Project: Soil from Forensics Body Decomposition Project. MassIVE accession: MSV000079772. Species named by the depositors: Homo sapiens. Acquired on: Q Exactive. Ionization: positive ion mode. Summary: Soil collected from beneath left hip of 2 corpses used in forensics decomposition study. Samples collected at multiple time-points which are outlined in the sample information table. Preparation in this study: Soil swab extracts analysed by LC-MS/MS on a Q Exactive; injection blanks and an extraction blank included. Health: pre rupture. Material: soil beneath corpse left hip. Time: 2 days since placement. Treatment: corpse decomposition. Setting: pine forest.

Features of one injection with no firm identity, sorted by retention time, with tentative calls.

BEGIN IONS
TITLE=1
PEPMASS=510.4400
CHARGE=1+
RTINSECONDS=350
81.0706 36 C6H9+
83.0862 18 C6H11+
85.1017 30 C6H13+
89.0603 100
95.0860 33 C7H11+
97.1017 16 C7H13+
107.0860 18 C8H11+
109.1016 23 C8H13+
123.1172 17 C9H15+
133.0861 57
135.1171 15 C10H15+
147.1187 12
177.1149 15
283.1762 18 C12H27O7+
END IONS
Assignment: Ion C27H60NO7+, likely [M+NH4]+ of C27H56O7; structure open. This scan alone may not settle the call. Estimated probability 0.85.
Structure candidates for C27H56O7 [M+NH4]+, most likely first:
- 0.41 CCCCCCCCCCCCCCCOCCOCCOCCOCCOCCOCCO
- 0.59 not listed

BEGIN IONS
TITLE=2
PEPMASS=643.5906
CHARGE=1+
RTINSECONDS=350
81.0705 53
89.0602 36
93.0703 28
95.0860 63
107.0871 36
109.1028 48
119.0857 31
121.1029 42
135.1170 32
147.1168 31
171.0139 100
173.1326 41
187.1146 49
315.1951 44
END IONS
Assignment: By mass alone: 173.1326 C13H17+, 147.1168 C11H15+, 135.1170 C10H15+, 119.0857 C9H11+, 95.0860 C7H11+, 93.0703 C7H9+, 89.0602 C4H9O2+, 81.0705 C6H9+. Possible markers: 89.0602 (polyethylene glycol unit).

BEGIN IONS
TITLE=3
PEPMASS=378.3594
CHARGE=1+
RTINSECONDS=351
81.0706 9 C6H9+
83.0863 7 C6H11+
85.1026 20
89.0602 100
95.0869 7
107.0718 8
133.0859 31
151.0965 64 C6H15O4+
157.1033 9
159.1168 8
195.1228 21
335.2789 20
361.3318 9 C21H45O4+ loss of NH3
362.2061 9
END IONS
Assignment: Tentatively 2-[2-(2-pentadecoxyethoxy)ethoxy]ethanol, CCCCCCCCCCCCCCCOCCOCCOCCO or a related isomer (C21H44O4, [M+NH4]+). Estimated probability 0.62.
Structure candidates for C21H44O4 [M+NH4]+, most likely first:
- 0.62 2-[2-(2-pentadecoxyethoxy)ethoxy]ethanol, CCCCCCCCCCCCCCCOCCOCCOCCO
- 0.38 not listed

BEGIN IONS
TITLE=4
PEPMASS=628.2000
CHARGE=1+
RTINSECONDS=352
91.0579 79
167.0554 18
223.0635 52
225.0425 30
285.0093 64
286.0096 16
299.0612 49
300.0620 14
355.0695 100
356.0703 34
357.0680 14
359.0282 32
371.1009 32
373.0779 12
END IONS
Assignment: Reads as siloxane background ion. Estimated probability 0.95.

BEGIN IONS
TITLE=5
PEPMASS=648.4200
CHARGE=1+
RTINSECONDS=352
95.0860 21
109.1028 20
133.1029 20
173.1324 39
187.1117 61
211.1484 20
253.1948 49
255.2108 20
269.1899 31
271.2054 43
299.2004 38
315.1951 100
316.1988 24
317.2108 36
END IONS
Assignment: By mass alone: 173.1324 C13H17+, 95.0860 C7H11+.

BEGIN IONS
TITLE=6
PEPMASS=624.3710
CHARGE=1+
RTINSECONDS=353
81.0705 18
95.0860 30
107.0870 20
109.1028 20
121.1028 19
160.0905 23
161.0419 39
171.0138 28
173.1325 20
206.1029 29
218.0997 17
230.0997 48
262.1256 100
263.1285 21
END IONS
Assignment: By mass alone: 173.1325 C13H17+, 95.0860 C7H11+, 81.0705 C6H9+.

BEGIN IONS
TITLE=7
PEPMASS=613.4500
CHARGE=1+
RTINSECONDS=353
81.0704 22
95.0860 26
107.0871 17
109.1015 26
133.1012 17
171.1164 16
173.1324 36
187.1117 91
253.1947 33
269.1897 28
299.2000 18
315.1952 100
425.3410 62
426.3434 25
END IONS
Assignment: By mass alone: 173.1324 C13H17+, 171.1164 C13H15+, 133.1012 C10H13+, 109.1015 C8H13+, 95.0860 C7H11+, 81.0704 C6H9+.

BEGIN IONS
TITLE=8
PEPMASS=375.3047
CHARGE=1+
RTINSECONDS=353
81.0705 10 C6H9+
83.0862 15 C6H11+
95.0860 9 C7H11+
97.1017 7 C7H13+
109.1016 10 C8H13+
123.1170 7 C9H15+
157.1013 18 C12H13+
209.1331 8 C16H17+ loss of C12H22
223.1483 9 C17H19+ loss of C11H20
235.1480 10 C18H19+ loss of C10H20
249.1636 34 C19H21+ loss of C9H18
250.1702 24
251.1793 20 C19H23+ loss of C9H16
375.3066 100 precursor
END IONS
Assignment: Ion formula probably C28H39+. Estimated probability 0.74.

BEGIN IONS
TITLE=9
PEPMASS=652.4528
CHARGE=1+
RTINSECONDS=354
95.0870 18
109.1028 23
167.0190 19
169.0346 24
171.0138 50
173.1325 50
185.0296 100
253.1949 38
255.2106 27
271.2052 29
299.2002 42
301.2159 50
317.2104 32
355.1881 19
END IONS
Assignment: By mass alone: 173.1325 C13H17+. Candidate ion formulas, none certain: C33H67NO9P+ (88% of fragment height).

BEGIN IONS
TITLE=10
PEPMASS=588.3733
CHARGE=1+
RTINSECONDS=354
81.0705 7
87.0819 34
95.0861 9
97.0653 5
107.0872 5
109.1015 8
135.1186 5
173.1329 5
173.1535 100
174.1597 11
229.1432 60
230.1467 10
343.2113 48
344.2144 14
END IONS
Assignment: By mass alone: 173.1329 C13H17+, 109.1015 C8H13+, 97.0653 C6H9O+, 95.0861 C7H11+, 81.0705 C6H9+.

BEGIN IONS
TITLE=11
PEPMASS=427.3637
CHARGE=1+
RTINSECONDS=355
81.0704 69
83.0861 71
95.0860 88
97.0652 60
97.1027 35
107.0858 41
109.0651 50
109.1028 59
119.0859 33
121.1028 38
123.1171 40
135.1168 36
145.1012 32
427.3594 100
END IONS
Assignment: By mass alone: 145.1012 C11H13+, 135.1168 C10H15+, 123.1171 C9H15+, 119.0859 C9H11+, 107.0858 C8H11+, 97.0652 C6H9O+, 95.0860 C7H11+, 83.0861 C6H11+, 81.0704 C6H9+. Candidate ion formulas, none certain: C23H47N4O3+ (80% of fragment height).

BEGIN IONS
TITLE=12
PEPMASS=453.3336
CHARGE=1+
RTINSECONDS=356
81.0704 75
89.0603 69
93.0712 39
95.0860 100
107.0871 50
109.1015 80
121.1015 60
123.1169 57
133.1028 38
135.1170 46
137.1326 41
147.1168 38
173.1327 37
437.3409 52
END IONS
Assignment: By mass alone: 173.1327 C13H17+, 147.1168 C11H15+, 137.1326 C10H17+, 135.1170 C10H15+, 123.1169 C9H15+, 109.1015 C8H13+, 95.0860 C7H11+, 89.0603 C4H9O2+, 81.0704 C6H9+. Possible markers: 89.0603 (polyethylene glycol unit). Candidate ion formulas, none certain: C25H45N2O5+ (77% of fragment height).

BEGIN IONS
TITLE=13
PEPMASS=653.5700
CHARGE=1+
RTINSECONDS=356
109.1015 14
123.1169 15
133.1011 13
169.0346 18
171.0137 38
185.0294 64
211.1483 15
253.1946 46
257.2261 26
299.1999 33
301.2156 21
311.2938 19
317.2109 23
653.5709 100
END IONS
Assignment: By mass alone: 133.1011 C10H13+, 123.1169 C9H15+, 109.1015 C8H13+.

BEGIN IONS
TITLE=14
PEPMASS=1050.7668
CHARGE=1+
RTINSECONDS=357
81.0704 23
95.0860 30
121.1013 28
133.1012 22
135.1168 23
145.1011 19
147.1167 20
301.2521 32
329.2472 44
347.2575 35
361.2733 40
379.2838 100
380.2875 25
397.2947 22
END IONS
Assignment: By mass alone: 147.1167 C11H15+, 145.1011 C11H13+, 135.1168 C10H15+, 133.1012 C10H13+, 95.0860 C7H11+, 81.0704 C6H9+.

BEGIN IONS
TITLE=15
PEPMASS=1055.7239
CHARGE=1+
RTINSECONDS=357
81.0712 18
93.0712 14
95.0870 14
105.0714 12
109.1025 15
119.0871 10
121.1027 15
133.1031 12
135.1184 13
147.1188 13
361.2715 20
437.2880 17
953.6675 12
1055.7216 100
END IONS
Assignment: Not annotated.
